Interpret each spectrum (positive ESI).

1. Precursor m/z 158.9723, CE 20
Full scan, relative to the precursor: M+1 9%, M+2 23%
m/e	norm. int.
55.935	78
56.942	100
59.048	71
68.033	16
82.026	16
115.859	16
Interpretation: Reads as inorganic or metal-containing ion. A better scan would help confirm this. Eluted at 1726 s.

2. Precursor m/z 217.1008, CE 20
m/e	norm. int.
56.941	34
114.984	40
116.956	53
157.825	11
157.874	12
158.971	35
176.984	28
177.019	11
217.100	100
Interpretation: Reads as inorganic or metal-containing ion. A better scan would help confirm this. Eluted at 1726 s.

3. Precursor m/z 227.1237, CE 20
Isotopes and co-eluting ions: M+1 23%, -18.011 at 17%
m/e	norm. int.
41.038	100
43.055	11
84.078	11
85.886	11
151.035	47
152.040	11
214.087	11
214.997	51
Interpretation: By mass alone: 43.055 C3H7+, 41.038 C3H5+. Formula: undetermined. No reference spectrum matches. Eluted at 1726 s.

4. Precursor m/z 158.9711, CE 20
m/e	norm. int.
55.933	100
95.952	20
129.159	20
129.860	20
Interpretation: Reads as inorganic or metal-containing ion. Eluted at 1726 s.

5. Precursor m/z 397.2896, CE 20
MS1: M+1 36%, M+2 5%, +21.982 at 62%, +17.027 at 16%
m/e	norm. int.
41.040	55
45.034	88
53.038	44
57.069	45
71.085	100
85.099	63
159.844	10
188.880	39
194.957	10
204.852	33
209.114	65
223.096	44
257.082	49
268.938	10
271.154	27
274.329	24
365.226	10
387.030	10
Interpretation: By mass alone: 71.085 C5H11+, 57.069 C4H9+, 45.034 C2H5O+, 41.040 C3H5+. Candidate ion formulas, none certain: C23H41O5+, score 0.17. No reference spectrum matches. Eluted at 1727 s.

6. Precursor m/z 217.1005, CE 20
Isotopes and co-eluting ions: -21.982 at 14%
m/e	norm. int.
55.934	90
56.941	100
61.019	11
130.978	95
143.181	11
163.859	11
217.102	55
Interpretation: Reads as inorganic or metal-containing ion. A better scan would help confirm this. Eluted at 1727 s.

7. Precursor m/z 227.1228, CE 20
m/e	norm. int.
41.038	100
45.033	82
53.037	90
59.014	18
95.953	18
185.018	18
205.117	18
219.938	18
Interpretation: By mass alone: 45.033 C2H5O+, 41.038 C3H5+. Candidate ion formulas, none certain: C7H19N2O6+, score 0.23. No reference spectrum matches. Eluted at 1727 s.

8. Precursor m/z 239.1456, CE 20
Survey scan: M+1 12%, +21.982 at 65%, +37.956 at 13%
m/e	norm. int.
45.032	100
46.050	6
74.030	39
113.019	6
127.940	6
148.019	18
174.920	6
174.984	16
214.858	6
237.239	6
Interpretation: Ion C10H23O6+, likely [M+H]+ of C10H22O6; structure open. A better scan would help confirm this. Eluted at 1727 s.
Ranked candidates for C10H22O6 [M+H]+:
pentaethylene glycol, OCCOCCOCCOCCOCCO (26%)
other (74%)
Peak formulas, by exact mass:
45.032: C2H5O+

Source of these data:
Species: Homo sapiens
MS platform: Bruker TIMS tof MS
This injection: extract: FASP filtrate; material: urine; factor: Metabolite peak Area; sample source: Urine
Title: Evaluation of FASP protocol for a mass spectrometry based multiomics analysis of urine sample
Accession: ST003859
